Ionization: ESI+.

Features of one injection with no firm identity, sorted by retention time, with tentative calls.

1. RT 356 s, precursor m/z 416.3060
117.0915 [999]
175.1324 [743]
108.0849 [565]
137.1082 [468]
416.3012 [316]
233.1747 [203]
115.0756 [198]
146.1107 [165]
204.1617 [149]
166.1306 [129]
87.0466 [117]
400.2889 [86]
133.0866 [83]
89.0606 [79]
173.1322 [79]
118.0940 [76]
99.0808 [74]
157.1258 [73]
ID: Fragments with one fitting formula: 173.1322 C13H17+, 137.1082 C8H13N2+, 133.0866 C6H13O3+, 117.0915 C6H13O2+, 115.0756 C6H11O2+, 99.0808 C6H11O+, 89.0606 C4H9O2+.

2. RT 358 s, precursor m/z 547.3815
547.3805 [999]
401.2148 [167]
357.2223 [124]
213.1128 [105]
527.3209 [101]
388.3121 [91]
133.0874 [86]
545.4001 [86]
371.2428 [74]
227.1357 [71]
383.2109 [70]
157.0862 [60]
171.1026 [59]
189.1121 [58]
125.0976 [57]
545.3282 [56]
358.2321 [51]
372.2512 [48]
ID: Best ion formula, uncertain: C27H56NaO9+. Another ion of the same compound would help confirm this.

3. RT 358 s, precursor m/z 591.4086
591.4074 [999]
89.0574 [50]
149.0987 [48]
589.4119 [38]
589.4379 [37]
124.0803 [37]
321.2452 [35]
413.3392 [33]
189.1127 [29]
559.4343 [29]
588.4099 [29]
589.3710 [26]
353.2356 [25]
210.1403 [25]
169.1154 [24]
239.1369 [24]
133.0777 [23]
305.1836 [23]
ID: Best ion formula, uncertain: C29H60NaO10+. Another ion of the same compound would help confirm this.

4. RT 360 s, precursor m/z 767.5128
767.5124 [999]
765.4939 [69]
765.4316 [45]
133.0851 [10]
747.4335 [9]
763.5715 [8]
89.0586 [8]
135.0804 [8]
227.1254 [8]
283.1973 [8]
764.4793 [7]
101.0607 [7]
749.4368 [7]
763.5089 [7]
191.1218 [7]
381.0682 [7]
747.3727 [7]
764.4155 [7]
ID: Best ion formula, uncertain: C37H76NaO14+. Another ion of the same compound would help confirm this.

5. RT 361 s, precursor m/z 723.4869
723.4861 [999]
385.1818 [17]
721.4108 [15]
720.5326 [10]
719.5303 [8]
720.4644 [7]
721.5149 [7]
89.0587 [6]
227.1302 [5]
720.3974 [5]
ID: Best ion formula, uncertain: C35H72NaO13+. Another ion of the same compound would help confirm this.

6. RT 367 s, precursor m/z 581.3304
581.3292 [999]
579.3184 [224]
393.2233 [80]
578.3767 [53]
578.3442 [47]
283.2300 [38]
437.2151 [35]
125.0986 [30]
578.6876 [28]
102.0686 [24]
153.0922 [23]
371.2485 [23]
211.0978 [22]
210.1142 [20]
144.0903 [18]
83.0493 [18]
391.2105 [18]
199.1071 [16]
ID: Ion formula C29H50NaO10+; adduct and structure open. This scan alone may not settle the call.

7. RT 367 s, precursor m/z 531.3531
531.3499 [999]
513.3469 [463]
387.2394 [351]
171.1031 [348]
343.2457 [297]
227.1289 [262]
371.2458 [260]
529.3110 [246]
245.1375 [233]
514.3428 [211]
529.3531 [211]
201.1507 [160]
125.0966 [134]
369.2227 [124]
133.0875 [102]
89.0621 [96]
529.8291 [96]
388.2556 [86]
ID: Fragments with one fitting formula: 125.0966 C8H13O+.

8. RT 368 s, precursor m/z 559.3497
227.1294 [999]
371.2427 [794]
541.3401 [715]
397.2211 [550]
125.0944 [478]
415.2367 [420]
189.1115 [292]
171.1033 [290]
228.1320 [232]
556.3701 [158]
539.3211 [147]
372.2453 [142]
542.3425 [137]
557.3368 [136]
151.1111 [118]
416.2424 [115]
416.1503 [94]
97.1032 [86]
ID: Best ion formula, uncertain: C29H51O10+. This scan alone may not settle the call.
